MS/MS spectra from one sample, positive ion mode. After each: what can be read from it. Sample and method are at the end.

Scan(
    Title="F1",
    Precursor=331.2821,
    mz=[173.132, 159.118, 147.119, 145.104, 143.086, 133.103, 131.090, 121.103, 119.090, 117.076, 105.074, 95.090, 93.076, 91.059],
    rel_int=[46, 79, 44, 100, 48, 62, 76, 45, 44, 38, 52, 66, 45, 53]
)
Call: The ion is C19H39O4+. A better scan would help confirm this. Much of the strong signal is not assigned to this ion. RT 8.2 min.

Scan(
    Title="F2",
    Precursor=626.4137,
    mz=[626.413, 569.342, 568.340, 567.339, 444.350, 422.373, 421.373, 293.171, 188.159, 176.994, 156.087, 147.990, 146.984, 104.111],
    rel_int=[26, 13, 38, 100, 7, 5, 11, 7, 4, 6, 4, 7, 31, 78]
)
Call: Probably LPC 24:2, C32H62NO7P, as [M+Na]+. (p = 0.84). RT 8.3 min.
Assigned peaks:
- 146.984 C4H4O4P+
- 293.171 C15H26NaO4+
- 567.339 C29H53NaO7P+ (loss of C3H9N)
- 568.340 C28H52NNaO7P+ (loss of C4H10)
- 626.413 precursor

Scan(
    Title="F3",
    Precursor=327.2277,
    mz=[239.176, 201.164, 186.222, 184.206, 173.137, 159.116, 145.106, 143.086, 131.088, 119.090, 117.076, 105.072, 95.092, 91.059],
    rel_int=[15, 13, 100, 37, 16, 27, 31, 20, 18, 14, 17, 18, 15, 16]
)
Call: Best ion formula, uncertain: C20H32NaO2+. RT 8.3 min.

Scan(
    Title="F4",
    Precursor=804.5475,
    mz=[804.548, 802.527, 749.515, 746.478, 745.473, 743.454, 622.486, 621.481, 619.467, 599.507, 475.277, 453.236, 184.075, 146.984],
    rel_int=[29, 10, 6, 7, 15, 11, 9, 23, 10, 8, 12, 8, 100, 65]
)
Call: Probably PC 38:7, C46H78NO8P, as [M+H]+. (p = 0.88). RT 8.3 min.
Assigned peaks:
- 146.984 C4H4O4P+
- 184.075 C12H10NO+
- 619.467 C34H68O7P+
- 804.548 precursor

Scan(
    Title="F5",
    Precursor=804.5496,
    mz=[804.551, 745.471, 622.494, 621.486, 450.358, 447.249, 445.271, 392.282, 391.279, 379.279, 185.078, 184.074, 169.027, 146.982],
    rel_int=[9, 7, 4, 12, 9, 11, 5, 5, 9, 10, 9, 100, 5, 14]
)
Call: Probably PC 38:7, C46H78NO8P, as [M+H]+. (p = 0.87). RT 8.4 min.
Assigned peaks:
- 169.027 C4H10O5P+
- 184.074 C5H15NO4P+
- 445.271 C23H42O6P+
- 447.249 C22H40O7P+
- 450.358 C27H48NO4+
- 804.551 precursor

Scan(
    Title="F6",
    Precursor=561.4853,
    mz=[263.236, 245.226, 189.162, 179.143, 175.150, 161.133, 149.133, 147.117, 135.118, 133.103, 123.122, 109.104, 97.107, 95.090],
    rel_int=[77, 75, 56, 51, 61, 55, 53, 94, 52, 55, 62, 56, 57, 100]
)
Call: The ion is C36H65O4+. A better scan would help confirm this. Much of the strong signal is not assigned to this ion. RT 8.4 min.

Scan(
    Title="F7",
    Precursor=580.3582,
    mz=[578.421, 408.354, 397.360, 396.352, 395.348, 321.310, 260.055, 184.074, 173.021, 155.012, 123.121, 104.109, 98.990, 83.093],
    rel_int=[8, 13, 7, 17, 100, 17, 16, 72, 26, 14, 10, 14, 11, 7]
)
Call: The ion is C28H55NO9P+. A better scan would help confirm this. RT 8.4 min.

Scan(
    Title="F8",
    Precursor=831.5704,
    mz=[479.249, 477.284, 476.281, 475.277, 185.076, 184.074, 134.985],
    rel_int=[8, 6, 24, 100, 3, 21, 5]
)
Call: Tentatively the lipid PC 38:5 (C46H82NO8P, [M+Na]+). What was isolated is the M+1 isotope of that ion. (p = 0.60). RT 8.4 min.

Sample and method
Organism: Mus musculus
Instrument: maXis 4G
Run details: treatment: taurocholic acid gavage; extract: methanol-water (7:3); material: colon
Project: Bile acids gavage experiment
Repository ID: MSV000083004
